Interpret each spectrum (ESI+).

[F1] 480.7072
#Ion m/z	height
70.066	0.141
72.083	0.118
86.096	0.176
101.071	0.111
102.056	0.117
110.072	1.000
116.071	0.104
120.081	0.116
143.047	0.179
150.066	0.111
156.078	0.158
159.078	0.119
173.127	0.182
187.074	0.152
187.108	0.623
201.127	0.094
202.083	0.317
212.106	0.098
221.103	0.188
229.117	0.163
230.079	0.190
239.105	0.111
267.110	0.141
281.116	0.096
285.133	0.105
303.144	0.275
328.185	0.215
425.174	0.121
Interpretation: Small ions: 120.081 C8H10N+, 116.071 C5H10NO2+, 110.072 C5H8N3+, 101.071 C4H9N2O+, 86.096 C5H12N+. Possible markers: 110.072 (histidine immonium). It comes off at 2.9 min.

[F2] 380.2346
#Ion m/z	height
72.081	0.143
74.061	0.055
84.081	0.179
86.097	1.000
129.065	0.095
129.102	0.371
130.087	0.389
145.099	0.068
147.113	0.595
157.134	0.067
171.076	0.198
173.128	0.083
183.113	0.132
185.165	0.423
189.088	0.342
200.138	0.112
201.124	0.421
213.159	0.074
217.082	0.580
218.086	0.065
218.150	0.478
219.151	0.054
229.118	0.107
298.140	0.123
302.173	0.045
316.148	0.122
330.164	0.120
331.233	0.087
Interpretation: Small ions: 157.134 C8H17N2O+, 147.113 C6H15N2O2+, 130.087 C6H12NO2+, 86.097 C5H12N+, 84.081 C5H10N+, 74.061 C3H8NO+, 72.081 C4H10N+. Possible markers: 86.097 (leucine or isoleucine immonium), 84.081 (lysine or pipecolate immonium). It comes off at 2.8 min.

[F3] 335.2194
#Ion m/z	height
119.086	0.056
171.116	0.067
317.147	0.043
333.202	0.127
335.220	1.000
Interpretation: Tentative composition C18H32NaO4+. It comes off at 5.6 min.

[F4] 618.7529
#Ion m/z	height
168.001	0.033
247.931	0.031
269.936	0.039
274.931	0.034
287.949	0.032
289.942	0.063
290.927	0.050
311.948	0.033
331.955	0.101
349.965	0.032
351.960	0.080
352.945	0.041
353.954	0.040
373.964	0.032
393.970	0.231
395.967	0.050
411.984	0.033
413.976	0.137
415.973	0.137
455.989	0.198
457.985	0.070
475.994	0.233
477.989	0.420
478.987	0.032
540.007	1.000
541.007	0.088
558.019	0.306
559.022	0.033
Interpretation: Likely inorganic or metal-containing ion. Confidence 0.80. It comes off at 0.8 min.

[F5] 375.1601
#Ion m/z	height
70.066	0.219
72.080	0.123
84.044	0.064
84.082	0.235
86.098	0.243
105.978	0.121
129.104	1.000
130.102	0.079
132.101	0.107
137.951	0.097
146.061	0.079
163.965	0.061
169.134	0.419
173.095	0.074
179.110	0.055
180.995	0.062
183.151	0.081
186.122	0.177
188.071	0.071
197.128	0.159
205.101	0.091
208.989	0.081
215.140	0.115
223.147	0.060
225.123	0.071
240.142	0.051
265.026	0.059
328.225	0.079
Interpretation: Small ions: 169.134 C9H17N2O+, 84.044 C4H6NO+. It comes off at 3.0 min.

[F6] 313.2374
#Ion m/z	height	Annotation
81.034	0.083	C5H5O+
81.070	0.323	C6H9+
91.056	0.215
93.070	0.117	C7H9+
95.049	0.159	C6H7O+
95.087	0.113	C7H11+
97.102	0.097	C7H13+
99.080	0.086	C6H11O+
105.071	0.172
107.086	0.201	C8H11+
109.101	0.426	C8H13+
113.096	0.126	C7H13O+
121.101	0.169	C9H13+
123.118	0.093	C9H15+
133.101	0.251	C10H13+
147.116	0.133	C11H15+
149.096	0.090	C10H13O+
151.112	0.180	C10H15O+
153.129	0.091
165.127	1.000	C11H17O+
166.132	0.086
167.144	0.114	C11H19O+
169.123	0.111	C10H17O2+
179.143	0.122	C12H19O+
249.219	0.090
277.215	0.566
295.227	0.644	C18H31O3+ loss of H2O
296.228	0.185
Interpretation: Likely formula C18H32O4 ([M+H]+, ion C18H33O4+). Confidence 0.86. It comes off at 5.8 min.

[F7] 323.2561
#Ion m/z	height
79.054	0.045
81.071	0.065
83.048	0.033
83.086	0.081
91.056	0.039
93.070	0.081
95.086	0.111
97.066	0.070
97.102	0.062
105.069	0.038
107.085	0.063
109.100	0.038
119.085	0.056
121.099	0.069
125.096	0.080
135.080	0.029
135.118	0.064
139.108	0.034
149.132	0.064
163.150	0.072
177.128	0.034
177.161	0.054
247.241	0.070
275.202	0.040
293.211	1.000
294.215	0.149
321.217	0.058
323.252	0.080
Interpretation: Tentative composition C18H36NaO3+. This scan alone may not settle the call. It comes off at 7.2 min.

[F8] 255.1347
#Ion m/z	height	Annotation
70.065	0.041	C4H8N+
84.080	0.070	C5H10N+
85.084	0.041
94.069	0.053
96.080	0.070	C6H10N+
118.064	0.055
120.081	0.082	C8H10N+
128.068	0.048
132.080	0.064	C9H10N+
133.088	0.133
134.095	0.065
140.069	0.065
143.074	0.084
146.096	0.068	C10H12N+
147.099	0.041
148.077	0.075	C9H10NO+
148.112	1.000	C10H14N+
149.116	0.133
158.095	0.119
160.101	0.044
175.123	0.191	C11H15N2+ loss of CH4O4
176.110	0.044
219.106	0.035
Interpretation: Likely formula C12H18N2O4 ([M+H]+, ion C12H19N2O4+). Confidence 0.89. It comes off at 0.7 min.
Chance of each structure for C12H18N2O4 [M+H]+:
pyrraline, NC(CCCCn1c(C=O)ccc1CO)C(=O)O: 30%
not listed: 70%

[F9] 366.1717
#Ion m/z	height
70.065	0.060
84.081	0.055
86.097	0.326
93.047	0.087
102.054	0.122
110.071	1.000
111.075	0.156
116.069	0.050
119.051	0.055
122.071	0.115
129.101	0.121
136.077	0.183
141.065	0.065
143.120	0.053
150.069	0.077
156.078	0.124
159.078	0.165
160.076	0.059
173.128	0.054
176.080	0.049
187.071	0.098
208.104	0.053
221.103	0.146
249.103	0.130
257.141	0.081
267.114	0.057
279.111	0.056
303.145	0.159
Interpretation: Small ions: 122.071 C6H8N3+, 110.071 C5H8N3+, 84.081 C5H10N+, 70.065 C4H8N+. Possible markers: 110.071 (histidine immonium). It comes off at 2.7 min.

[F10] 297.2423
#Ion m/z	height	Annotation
67.053	0.044
69.072	0.029
71.012	0.032
71.087	0.070
79.057	0.043
81.071	0.115	C6H9+
83.051	0.039
93.069	0.146
95.085	0.265	C7H11+
97.067	0.040
97.101	0.046	C7H13+
107.083	0.053
109.101	0.177	C8H13+
111.082	0.027
113.060	0.076	C6H9O2+
121.102	0.068	C9H13+
123.080	0.039
125.095	0.029
127.075	0.051	C7H11O2+
135.116	0.041	C10H15+
139.110	0.051
141.128	0.027
153.128	0.053	C10H17O+
169.159	0.224	C11H21O+
183.138	1.000	C11H19O2+
184.142	0.068
251.235	0.150
279.230	0.038
Interpretation: Likely formula C18H32O3 ([M+H]+, ion C18H33O3+). Confidence 0.85. It comes off at 7.0 min.

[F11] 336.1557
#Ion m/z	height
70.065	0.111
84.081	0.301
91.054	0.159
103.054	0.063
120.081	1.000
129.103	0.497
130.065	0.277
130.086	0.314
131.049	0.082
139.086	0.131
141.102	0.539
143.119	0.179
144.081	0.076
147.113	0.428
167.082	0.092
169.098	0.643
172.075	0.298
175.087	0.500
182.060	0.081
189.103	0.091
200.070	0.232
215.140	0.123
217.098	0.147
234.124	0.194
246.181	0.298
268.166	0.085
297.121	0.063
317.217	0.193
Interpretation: Tentative formulas, best first: C16H22N3O5+, score 0.52. The first would be C16H21N3O5 as [M+H]+. Under C16H22N3O5+: assigned ions: 234.124 C12H16N3O2+, 217.098 C12H13N2O2+, 215.140 C10H19N2O3+, 189.103 C11H13N2O+, 182.060 C12H8NO+, 175.087 C10H11N2O+, 172.075 C11H10NO+, 169.098 C8H13N2O2+, 167.082 C8H11N2O2+, 147.113 C6H15N2O2+, 144.081 C10H10N+, 143.119 C7H15N2O+, 141.102 C7H13N2O+, 131.049 C9H7O+, 130.086 C6H12NO2+, 130.065 C9H8N+, 129.103 C6H13N2O+, 120.081 C8H10N+, 103.054 C8H7+, 91.054 C7H7+, 84.081 C5H10N+, 70.065 C4H8N+. It comes off at 2.7 min.

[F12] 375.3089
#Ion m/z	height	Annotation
69.071	0.110	C5H9+
79.055	0.128	C6H7+
81.070	0.247	C6H9+
83.085	0.227	C6H11+
93.070	0.197	C7H9+
95.086	0.708	C7H11+
97.101	0.336	C7H13+
107.085	0.265	C8H11+
109.102	0.367	C8H13+
111.080	0.138	C7H11O+
111.117	0.154	C8H15+
121.102	0.618	C9H13+
123.118	0.219	C9H15+
135.117	0.925	C10H15+
149.132	0.512	C11H17+
151.147	0.143
163.149	0.157	C12H19+
165.164	0.149	C12H21+
247.242	0.870	C18H31+
248.246	0.131
265.253	1.000	C18H33O+
266.257	0.142
319.193	0.176
337.208	0.243
339.289	0.661	C21H39O3+ loss of 2 H2O
340.295	0.132
351.184	0.098
355.212	0.132
Interpretation: Probably MG 18:0;O, C21H42O5, as [M+H]+. Confidence 0.85. It comes off at 6.7 min.

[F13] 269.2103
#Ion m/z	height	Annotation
81.070	0.214	C6H9+
83.050	0.054
93.069	0.139	C7H9+
95.085	0.094	C7H11+
107.085	0.070	C8H11+
121.102	0.190	C9H13+
125.093	0.059
127.075	0.063	C7H11O2+
135.119	0.057
141.127	0.374	C9H17O+
155.107	1.000	C9H15O2+
156.108	0.078
Interpretation: Tentative composition C16H29O3+. Confidence 0.71. It comes off at 6.3 min.

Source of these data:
Organism: Acinonyx jubatus
Instrument: maXis
Preparation in this study: Fecal samples dried, extracted with cold 50% methanol, homogenized and centrifuged. UHPLC with a Kinetex C18 column, water/acetonitrile with 0.1% formic acid gradient, Bruker maXis Q-TOF, positive mode data-dependent MS/MS.
Study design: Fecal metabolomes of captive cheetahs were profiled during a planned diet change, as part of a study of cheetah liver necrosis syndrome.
This injection: method: C18 UHPLC, maXis Q-TOF, positive mode; treatment: beef-only diet; material: feces; extract: 50% methanol
Project: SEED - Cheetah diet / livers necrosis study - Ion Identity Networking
Tags: cheetah, liver, diet, food, fecal
